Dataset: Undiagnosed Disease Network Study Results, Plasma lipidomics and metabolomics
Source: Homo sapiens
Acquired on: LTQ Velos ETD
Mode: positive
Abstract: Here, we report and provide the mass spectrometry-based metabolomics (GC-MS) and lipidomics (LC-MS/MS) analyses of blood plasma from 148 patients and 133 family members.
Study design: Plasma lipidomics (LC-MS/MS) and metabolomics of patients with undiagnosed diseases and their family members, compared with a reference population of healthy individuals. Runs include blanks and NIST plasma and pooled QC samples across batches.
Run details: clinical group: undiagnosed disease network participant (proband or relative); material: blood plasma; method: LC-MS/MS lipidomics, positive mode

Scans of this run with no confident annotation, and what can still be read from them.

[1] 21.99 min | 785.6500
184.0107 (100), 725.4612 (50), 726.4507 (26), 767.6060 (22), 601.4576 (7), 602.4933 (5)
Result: The ion is C45H90N2O6P+. This scan alone may not settle the call.

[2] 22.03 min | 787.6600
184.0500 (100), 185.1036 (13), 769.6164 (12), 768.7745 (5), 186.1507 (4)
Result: Tentatively the lipid SM 40:2;O2 (C45H89N2O6P, [M+H]+). The selected precursor is its M+2 isotope peak. (p = 0.65)

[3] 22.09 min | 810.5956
146.9819 (100, C2H5NaO4P+), 627.5323 (85), 605.5511 (54, C39H73O4+), 751.5250 (30, C41H77NaO8P+), 184.0735 (24), 810.5989 (13, C44H86NNaO8P+ (precursor)), 467.2543 (6, C23H41NaO6P+)
Result: The ion is C44H86NNaO8P+. This scan alone may not settle the call. (p = 0.90)
